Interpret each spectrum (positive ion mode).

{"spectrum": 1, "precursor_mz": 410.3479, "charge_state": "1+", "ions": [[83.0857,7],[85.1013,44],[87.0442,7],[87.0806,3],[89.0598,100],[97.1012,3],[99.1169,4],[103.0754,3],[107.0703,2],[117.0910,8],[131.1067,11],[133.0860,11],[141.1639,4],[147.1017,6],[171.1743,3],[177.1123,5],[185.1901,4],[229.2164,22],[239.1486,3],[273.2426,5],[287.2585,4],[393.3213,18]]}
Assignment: Tentatively 2-[2-[2-[2-(2-undecoxyethoxy)ethoxy]ethoxy]ethoxy]ethanol, CCCCCCCCCCCOCCOCCOCCOCCOCCO or a related isomer (C21H44O6, [M+NH4]+). Class: Organooxygen compounds. Retention time: 10.7 min.
Fragment ions: 393.3213: C21H45O6+ loss of NH3; 147.1017: C7H15O3+; 131.1067: C7H15O2+; 117.0910: C6H13O2+; 99.1169: C7H15+; 87.0442: C4H7O2+; 85.1013: C6H13+; 83.0857: C6H11+

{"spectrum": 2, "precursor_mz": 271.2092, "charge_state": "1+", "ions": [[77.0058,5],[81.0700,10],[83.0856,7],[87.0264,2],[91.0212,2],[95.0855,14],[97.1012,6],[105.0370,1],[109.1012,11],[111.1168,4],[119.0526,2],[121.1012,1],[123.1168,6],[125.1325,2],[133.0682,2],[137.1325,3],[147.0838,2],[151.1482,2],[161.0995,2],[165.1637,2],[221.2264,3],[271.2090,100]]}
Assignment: C16H31OS+; most likely C16H30OS as [M+H]+. No structure assigned. Retention time: 10.7 min.
Fragment ions: 271.2090: precursor; 221.2264: C16H29+ loss of H2OS; 165.1637: C12H21+ loss of C4H10OS; 161.0995: C8H17OS+ loss of C8H14; 151.1482: C11H19+ loss of C5H12OS; 147.0838: C7H15OS+ loss of C9H16; 137.1325: C10H17+ loss of C6H14OS; 133.0682: C6H13OS+ loss of C10H18; 125.1325: C9H17+ loss of C7H14OS; 123.1168: C9H15+ loss of C7H16OS; 121.1012: C9H13+ loss of C7H18OS; 119.0526: C5H11OS+ loss of C11H20; 111.1168: C8H15+ loss of C8H16OS; 109.1012: C8H13+ loss of C8H18OS; 105.0370: C4H9OS+ loss of C12H22; 97.1012: C7H13+ loss of C9H18OS; 95.0855: C7H11+ loss of C9H20OS; 91.0212: C3H7OS+ loss of C13H24; 87.0264: C4H7S+ loss of C12H24O; 83.0856: C6H11+ loss of C10H20OS; 81.0700: C6H9+ loss of C10H22OS; 77.0058: C2H5OS+ loss of C14H26

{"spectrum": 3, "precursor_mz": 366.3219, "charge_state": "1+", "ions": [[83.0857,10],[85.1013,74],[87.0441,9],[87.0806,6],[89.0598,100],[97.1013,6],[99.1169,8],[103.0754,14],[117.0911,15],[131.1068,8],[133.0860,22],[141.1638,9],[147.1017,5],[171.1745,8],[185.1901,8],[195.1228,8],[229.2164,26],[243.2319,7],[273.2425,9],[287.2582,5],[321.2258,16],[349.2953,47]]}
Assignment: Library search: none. No confident formula. Mass differences fit NH3 to 349.2953. By mass alone: 141.1638 C10H21+, 133.0860 C6H13O3+, 131.1068 C7H15O2+, 117.0911 C6H13O2+, 103.0754 C5H11O2+, 99.1169 C7H15+, 97.1013 C7H13+, 89.0598 C4H9O2+, 87.0806 C5H11O+, 87.0441 C4H7O2+, 85.1013 C6H13+, 83.0857 C6H11+. Possible markers: 133.0860 (polyethylene glycol unit), 89.0598 (polyethylene glycol unit). Retention time: 10.7 min.

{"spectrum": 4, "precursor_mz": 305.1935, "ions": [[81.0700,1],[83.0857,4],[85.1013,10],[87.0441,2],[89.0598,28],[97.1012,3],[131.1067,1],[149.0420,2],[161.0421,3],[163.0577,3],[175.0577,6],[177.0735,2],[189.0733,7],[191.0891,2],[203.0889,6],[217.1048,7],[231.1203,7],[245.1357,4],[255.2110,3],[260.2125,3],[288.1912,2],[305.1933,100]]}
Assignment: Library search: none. No confident formula. By mass alone: 97.1012 C7H13+, 89.0598 C4H9O2+, 87.0441 C4H7O2+, 85.1013 C6H13+, 83.0857 C6H11+. Possible markers: 89.0598 (polyethylene glycol unit). Retention time: 10.7 min.

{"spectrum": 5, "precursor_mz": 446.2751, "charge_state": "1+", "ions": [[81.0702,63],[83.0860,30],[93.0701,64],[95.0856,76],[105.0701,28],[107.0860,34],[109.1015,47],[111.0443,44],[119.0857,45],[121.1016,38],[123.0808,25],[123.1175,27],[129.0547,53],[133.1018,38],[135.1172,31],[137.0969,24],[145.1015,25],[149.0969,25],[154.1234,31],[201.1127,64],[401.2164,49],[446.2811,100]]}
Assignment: Best ion formula, uncertain: C22H40NO8+. Retention time: 10.7 min.
Fragment ions: 401.2164: C20H33O8+ loss of C2H7N; 201.1127: C10H17O4+; 154.1234: C9H16NO+; 149.0969: C10H13O+; 145.1015: C11H13+; 137.0969: C9H13O+; 135.1172: C10H15+; 133.1018: C10H13+; 129.0547: C6H9O3+; 123.1175: C9H15+; 123.0808: C8H11O+; 121.1016: C9H13+; 119.0857: C9H11+; 111.0443: C6H7O2+; 109.1015: C8H13+; 107.0860: C8H11+; 105.0701: C8H9+; 95.0856: C7H11+; 93.0701: C7H9+; 83.0860: C6H11+; 81.0702: C6H9+

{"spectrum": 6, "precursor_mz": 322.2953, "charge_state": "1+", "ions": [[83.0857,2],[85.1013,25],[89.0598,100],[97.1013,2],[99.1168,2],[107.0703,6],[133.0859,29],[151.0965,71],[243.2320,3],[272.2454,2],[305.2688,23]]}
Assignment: Tentatively 2-[2-(2-undecoxyethoxy)ethoxy]ethanol, CCCCCCCCCCCOCCOCCOCCO or a related isomer (C17H36O4, [M+NH4]+). Class: Organooxygen compounds. Retention time: 10.8 min.
Fragment ions: 305.2688: C17H37O4+ loss of NH3; 151.0965: C6H15O4+ loss of C11H25N; 107.0703: C4H11O3+; 85.1013: C6H13+
Chance of each structure for C17H36O4 [M+NH4]+: 2-[2-(2-undecoxyethoxy)ethoxy]ethanol, CCCCCCCCCCCOCCOCCOCCO: 69%; 2-[2-[2-(9-methyldecoxy)ethoxy]ethoxy]ethanol, CC(C)CCCCCCCCOCCOCCOCCO: 7%; something else: 24%

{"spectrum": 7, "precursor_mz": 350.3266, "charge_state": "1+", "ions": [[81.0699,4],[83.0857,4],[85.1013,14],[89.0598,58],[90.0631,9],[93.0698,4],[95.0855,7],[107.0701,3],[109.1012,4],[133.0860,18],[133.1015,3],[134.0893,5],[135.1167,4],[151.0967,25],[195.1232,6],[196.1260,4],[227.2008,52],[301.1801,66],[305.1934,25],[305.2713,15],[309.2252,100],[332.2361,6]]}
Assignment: Best ion formula, uncertain: C19H44NO4+. Retention time: 10.8 min.

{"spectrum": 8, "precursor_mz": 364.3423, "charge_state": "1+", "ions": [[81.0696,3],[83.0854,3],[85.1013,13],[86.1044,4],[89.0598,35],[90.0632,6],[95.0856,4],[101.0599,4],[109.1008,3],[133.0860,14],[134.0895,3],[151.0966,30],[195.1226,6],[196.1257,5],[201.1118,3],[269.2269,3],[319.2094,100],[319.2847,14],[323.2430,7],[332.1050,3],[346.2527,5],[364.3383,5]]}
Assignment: Best ion formula, uncertain: C20H46NO4+. Retention time: 10.8 min.
Fragment ions: 364.3383: precursor; 319.2847: C18H39O4+ loss of C2H7N; 151.0966: C6H15O4+; 101.0599: C5H9O2+; 85.1013: C6H13+

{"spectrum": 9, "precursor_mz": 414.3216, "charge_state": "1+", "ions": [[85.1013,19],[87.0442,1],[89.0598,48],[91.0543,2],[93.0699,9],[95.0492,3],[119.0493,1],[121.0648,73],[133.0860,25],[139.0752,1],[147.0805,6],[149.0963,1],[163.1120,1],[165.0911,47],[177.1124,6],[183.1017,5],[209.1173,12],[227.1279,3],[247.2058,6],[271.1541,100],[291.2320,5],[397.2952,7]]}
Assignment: C23H44NO5+; most likely C23H40O5 as [M+NH4]+. No structure assigned. Retention time: 10.8 min.
Fragment ions: 397.2952: C23H41O5+ loss of NH3; 271.1541: C14H23O5+ loss of C9H21N; 209.1173: C12H17O3+; 183.1017: C10H15O3+; 165.0911: C10H13O2+; 147.0805: C10H11O+; 121.0648: C8H9O+; 93.0699: C7H9+; 85.1013: C6H13+
Chance of each structure for C23H40O5 [M+NH4]+: CCCCCCC(C)(C)c1ccc(OCCOCCOCCOCCO)cc1: 30%; something else: 70%

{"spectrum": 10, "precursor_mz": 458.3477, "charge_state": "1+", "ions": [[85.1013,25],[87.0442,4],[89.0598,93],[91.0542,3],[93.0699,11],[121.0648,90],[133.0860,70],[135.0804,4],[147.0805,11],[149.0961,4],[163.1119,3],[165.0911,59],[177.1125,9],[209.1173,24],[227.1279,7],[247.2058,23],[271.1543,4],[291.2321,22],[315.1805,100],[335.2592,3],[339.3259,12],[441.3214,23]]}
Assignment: Tentatively CCCCCCCCCc1ccc(OCCOCCOCCOCCOCCO)cc1 or a related isomer (C25H44O6, [M+NH4]+). Class: Benzene and substituted derivatives. Retention time: 10.8 min.
Fragment ions: 441.3214: C25H45O6+ loss of NH3; 339.3259: C22H43O2+ loss of C3H5NO4; 315.1805: C16H27O6+ loss of C9H21N; 271.1543: C14H23O5+ loss of C11H25NO; 247.2058: C17H27O+; 227.1279: C12H19O4+; 209.1173: C12H17O3+; 165.0911: C10H13O2+; 149.0961: C10H13O+; 147.0805: C10H11O+; 121.0648: C8H9O+; 93.0699: C7H9+; 87.0442: C4H7O2+; 85.1013: C6H13+
Chance of each structure for C25H44O6 [M+NH4]+: CCCCCCC(C)(C)c1ccc(OCCOCCOCCOCCOCCO)cc1: 28%; CCCCCCCCCc1ccc(OCCOCCOCCOCCOCCO)cc1: 14%; something else: 58%

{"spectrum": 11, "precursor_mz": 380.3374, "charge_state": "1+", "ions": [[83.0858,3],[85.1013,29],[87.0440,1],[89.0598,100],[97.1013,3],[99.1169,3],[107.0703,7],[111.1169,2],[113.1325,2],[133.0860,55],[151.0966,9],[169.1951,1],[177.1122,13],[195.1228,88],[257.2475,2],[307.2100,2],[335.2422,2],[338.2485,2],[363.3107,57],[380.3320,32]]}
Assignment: Likely 3,6,9,12-Tetraoxatetracosan-1-ol, CCCCCCCCCCCCOCCOCCOCCOCCO or a close isomer (C20H42O5, [M+NH4]+). Class: Organooxygen compounds. Retention time: 10.8 min.
Fragment ions: 363.3107: C20H43O5+ loss of NH3; 195.1228: C8H19O5+ loss of C12H27N; 151.0966: C6H15O4+; 107.0703: C4H11O3+; 85.1013: C6H13+
Chance of each structure for C20H42O5 [M+NH4]+: 3,6,9,12-Tetraoxatetracosan-1-ol, CCCCCCCCCCCCOCCOCCOCCOCCO: 83%; 2-[2-[2-[2-(3-methylundecoxy)ethoxy]ethoxy]ethoxy]ethanol, CCCCCCCCC(C)CCOCCOCCOCCOCCO: 6%; something else: 11%

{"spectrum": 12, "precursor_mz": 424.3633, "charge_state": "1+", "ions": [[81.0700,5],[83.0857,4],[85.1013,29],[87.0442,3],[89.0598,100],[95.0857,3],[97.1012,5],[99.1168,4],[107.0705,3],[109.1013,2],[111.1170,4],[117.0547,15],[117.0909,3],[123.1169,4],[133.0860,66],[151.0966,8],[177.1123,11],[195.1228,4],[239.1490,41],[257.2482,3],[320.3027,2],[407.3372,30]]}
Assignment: Likely Laureth-5, CCCCCCCCCCCCOCCOCCOCCOCCOCCO or a close isomer (C22H46O6, [M+NH4]+). Class: Organooxygen compounds. Retention time: 10.8 min.
Fragment ions: 407.3372: C22H47O6+ loss of NH3; 239.1490: C10H23O6+ loss of C12H27N; 195.1228: C8H19O5+; 151.0966: C6H15O4+; 117.0547: C5H9O3+; 97.1012: C7H13+; 85.1013: C6H13+; 81.0700: C6H9+
Chance of each structure for C22H46O6 [M+NH4]+: Laureth-5, CCCCCCCCCCCCOCCOCCOCCOCCOCCO: 81%; something else: 19%

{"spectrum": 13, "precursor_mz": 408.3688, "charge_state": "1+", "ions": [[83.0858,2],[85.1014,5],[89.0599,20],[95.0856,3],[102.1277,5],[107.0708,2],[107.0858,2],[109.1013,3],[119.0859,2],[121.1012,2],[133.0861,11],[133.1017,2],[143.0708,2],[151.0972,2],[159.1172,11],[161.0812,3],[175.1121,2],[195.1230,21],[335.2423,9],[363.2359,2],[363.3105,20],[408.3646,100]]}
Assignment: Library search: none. No confident formula. Mass differences fit C2H7N to 363.3105. By mass alone: 161.0812 C7H13O4+, 159.1172 C12H15+, 143.0708 C7H11O3+, 133.1017 C10H13+, 133.0861 C6H13O3+, 121.1012 C9H13+, 119.0859 C9H11+, 109.1013 C8H13+, 107.0858 C8H11+, 107.0708 C4H11O3+, 102.1277 C6H16N+, 95.0856 C7H11+, 89.0599 C4H9O2+, 85.1014 C6H13+, 83.0858 C6H11+. Possible markers: 133.0861 (polyethylene glycol unit), 89.0599 (polyethylene glycol unit). Retention time: 10.9 min.

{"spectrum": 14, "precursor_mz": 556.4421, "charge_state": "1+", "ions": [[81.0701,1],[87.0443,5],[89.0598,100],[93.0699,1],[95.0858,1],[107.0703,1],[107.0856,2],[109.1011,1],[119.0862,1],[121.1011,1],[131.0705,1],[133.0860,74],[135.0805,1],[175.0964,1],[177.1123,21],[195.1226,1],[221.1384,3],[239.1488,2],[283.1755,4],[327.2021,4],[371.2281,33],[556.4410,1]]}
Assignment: Likely Octaethylene glycol monododecyl ether, CCCCCCCCCCCCOCCOCCOCCOCCOCCOCCOCCOCCO or a close isomer (C28H58O9, [M+NH4]+). Class: Organooxygen compounds. Retention time: 10.9 min.
Fragment ions: 556.4410: precursor; 371.2281: C16H35O9+ loss of C12H27N; 327.2021: C14H31O8+; 283.1755: C12H27O7+; 177.1123: C8H17O4+; 133.0860: C6H13O3+; 89.0598: C4H9O2+; 87.0443: C4H7O2+
Chance of each structure for C28H58O9 [M+NH4]+: Octaethylene glycol monododecyl ether, CCCCCCCCCCCCOCCOCCOCCOCCOCCOCCOCCOCCO: 74%; something else: 26%

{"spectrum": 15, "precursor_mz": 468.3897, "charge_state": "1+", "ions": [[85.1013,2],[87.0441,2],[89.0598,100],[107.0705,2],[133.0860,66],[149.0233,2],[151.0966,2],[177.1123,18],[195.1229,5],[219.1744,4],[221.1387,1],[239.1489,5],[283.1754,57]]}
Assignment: C24H54NO7+; most likely C24H50O7 as [M+NH4]+. No structure assigned. Class: Organooxygen compounds. Retention time: 10.9 min.
Fragment ions: 283.1754: C12H27O7+ loss of C12H27N; 239.1489: C10H23O6+; 219.1744: C15H23O+; 195.1229: C8H19O5+
Chance of each structure for C24H50O7 [M+NH4]+: Hexaethylene glycol monododecyl ether, CCCCCCCCCCCCOCCOCCOCCOCCOCCOCCO: 38%; CCCCCCCCCCC(C)OCCOCCOCCOCCOCCOCCO (in silico): 5%; something else: 57%

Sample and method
Source given for the study: environmental samples
Instrument: Q Exactive
Preparation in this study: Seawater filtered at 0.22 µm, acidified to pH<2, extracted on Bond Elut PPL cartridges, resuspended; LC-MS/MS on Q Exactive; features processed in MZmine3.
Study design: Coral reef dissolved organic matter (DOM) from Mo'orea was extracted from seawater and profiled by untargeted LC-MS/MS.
Material: seawater DOM (PPL extract)
Method: Q Exactive LC-MS/MS, PPL extract
Setting: coral reef, Mo'orea
Project: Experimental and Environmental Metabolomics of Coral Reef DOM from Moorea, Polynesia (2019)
